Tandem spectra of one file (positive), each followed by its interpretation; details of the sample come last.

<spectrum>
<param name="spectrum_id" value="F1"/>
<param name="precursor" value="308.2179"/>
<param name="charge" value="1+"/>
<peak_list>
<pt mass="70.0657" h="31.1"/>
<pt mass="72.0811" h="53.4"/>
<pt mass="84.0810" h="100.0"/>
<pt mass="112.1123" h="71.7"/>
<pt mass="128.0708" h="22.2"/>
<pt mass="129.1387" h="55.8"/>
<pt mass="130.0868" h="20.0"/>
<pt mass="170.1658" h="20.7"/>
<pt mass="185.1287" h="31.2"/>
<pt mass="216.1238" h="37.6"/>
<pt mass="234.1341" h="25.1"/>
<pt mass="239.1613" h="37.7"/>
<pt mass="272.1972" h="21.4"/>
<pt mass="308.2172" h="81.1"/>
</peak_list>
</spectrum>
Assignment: Tentative composition C13H30N3O5+. Confidence 0.53. Elutes at 0.3 min.
Peaks:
- 308.2172 precursor
- 272.1972 C13H26N3O3+ loss of 2 H2O
- 239.1613 C9H23N2O5+ loss of C4H7N
- 234.1341 C10H20NO5+ loss of C3H10N2
- 216.1238 C10H18NO4+ loss of C3H12N2O
- 170.1658 C9H20N3+ loss of C4H10O5
- 130.0868 C6H12NO2+ loss of C7H18N2O3
- 129.1387 C7H17N2+ loss of C6H13NO5
- 128.0708 C6H10NO2+ loss of C7H20N2O3
- 112.1123 C7H14N+ loss of C6H16N2O5
- 84.0810 C5H10N+
- 72.0811 C4H10N+
- 70.0657 C4H8N+

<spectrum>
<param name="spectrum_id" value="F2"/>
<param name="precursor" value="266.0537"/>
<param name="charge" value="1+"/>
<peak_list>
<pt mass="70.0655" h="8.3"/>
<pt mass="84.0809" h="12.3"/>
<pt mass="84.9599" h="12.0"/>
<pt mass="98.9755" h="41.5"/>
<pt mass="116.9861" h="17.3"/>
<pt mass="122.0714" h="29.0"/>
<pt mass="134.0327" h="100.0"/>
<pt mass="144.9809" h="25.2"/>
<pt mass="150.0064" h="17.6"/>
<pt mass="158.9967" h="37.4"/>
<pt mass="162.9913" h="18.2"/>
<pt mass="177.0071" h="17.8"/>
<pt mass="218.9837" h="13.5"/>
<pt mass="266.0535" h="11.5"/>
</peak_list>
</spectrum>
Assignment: Likely formula C9H13N3O4 ([M+K]+, ion C9H13KN3O4+). Confidence 0.83. Elutes at 0.3 min.
Peaks:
- 266.0535 precursor
- 177.0071 C6H6KN2O2+ loss of C3H7NO2
- 162.9913 C5H4KN2O2+ loss of C4H9NO2
- 150.0064 C4H5KN3O+ loss of C5H8O3
- 122.0714 C6H8N3+ loss of C3H5KO4
- 116.9861 C4H2KN2+ loss of C5H11NO4
- 84.0809 C5H10N+ loss of C4H3KN2O4
- 70.0655 C4H8N+ loss of C5H5KN2O4
Possible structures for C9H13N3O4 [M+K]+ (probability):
- Deoxycytidine, N=c1ccn(C2CC(O)C(CO)O2)c(O)n1: 28%
- other: 72%

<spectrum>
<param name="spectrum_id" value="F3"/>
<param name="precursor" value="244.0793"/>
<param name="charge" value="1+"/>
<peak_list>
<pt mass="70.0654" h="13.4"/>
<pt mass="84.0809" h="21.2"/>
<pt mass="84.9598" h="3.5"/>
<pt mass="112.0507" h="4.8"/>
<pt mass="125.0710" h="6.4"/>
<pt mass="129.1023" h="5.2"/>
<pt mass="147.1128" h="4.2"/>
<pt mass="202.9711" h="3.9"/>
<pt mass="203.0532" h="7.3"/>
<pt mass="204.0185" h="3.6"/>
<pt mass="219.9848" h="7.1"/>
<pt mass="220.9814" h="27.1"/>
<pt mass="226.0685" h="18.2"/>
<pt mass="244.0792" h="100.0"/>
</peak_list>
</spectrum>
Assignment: Likely formula C8H15NO6 ([M+Na]+, ion C8H15NNaO6+). Elutes at 0.3 min.

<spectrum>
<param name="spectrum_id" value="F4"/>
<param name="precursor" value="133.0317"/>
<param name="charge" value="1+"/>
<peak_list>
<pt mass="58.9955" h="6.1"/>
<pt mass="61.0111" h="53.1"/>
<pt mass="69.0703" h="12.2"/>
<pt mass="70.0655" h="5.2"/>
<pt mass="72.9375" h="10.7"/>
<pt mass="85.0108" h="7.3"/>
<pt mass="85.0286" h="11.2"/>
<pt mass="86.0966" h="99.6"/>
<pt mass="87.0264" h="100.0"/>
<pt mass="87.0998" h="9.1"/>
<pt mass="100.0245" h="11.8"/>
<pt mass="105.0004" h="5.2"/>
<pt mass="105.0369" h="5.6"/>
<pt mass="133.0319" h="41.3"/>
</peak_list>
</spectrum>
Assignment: Precursor loses CH2O2 to 87.0264, CH4S to 85.0286. Small ions: 85.0286 C4H5O2+, 69.0703 C5H9+. No confident formula. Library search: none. Elutes at 0.3 min.

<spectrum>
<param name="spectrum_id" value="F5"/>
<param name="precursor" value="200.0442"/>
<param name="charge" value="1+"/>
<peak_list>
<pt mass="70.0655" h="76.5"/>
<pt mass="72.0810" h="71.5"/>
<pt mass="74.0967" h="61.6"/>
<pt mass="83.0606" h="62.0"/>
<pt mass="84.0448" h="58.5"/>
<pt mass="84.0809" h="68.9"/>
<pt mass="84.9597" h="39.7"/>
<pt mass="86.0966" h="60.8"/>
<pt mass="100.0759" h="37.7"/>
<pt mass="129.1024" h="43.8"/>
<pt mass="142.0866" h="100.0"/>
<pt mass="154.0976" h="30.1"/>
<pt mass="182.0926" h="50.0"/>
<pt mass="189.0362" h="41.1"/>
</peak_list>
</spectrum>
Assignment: Small ions: 84.0448 C4H6NO+. Commonly read as 84.0448 (glutamate or glutamine fragment), though other structures fit. No confident formula. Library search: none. Elutes at 0.3 min.

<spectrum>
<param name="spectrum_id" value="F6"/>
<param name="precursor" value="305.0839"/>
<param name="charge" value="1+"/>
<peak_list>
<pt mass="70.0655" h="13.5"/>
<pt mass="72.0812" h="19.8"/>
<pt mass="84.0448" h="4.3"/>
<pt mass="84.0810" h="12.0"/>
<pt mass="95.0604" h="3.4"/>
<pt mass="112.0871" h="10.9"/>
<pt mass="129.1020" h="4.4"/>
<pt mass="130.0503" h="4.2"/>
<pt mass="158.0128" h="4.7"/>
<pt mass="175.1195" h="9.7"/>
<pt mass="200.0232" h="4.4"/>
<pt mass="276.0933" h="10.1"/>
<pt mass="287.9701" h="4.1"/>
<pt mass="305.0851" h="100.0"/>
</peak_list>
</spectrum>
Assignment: Small ions: 112.0871 C5H10N3+, 95.0604 C5H7N2+, 84.0810 C5H10N+, 84.0448 C4H6NO+, 72.0812 C4H10N+, 70.0655 C4H8N+. Commonly read as 84.0810 (lysine or pipecolate immonium), 84.0448 (glutamate or glutamine fragment), 70.0655 (proline immonium), though other structures fit. No confident formula. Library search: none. Elutes at 0.3 min.

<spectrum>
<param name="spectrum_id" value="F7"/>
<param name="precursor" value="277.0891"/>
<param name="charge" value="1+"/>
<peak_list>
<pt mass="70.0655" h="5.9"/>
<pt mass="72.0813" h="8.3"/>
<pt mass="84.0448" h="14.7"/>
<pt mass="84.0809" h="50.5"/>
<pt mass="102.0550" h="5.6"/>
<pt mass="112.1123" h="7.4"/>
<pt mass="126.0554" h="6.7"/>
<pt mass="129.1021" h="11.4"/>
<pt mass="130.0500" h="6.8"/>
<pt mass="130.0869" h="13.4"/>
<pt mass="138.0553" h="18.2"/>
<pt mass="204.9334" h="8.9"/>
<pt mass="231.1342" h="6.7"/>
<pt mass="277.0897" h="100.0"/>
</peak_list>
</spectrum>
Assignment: Small ions: 138.0553 C7H8NO2+, 130.0500 C5H8NO3+, 102.0550 C4H8NO2+, 84.0809 C5H10N+, 72.0813 C4H10N+, 70.0655 C4H8N+. Commonly read as 84.0809 (lysine or pipecolate immonium), though other structures fit. No confident formula. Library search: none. Elutes at 0.3 min.

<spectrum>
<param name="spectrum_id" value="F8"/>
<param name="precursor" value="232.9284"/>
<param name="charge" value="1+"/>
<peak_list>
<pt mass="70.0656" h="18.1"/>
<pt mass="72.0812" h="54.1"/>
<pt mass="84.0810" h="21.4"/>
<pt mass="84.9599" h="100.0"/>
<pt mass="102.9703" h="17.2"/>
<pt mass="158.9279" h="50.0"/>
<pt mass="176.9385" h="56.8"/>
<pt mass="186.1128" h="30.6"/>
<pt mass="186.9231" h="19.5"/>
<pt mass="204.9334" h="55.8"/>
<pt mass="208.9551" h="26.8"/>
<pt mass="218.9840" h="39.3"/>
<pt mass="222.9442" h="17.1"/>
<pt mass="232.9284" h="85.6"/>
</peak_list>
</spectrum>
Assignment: Precursor loses CO to 204.9334, CH2O2 to 186.9231, C2H2O3 to 158.9279. No confident formula. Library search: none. Elutes at 0.3 min.

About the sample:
Species: Rattus norvegicus
MS platform: Q Exactive
Preparation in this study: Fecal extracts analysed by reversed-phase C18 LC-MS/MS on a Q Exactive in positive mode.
Sample metadata: material: feces; setting: chronic disruption of rhythms; treatment: control diet
Dataset: ONR Primary - Rat - fecal
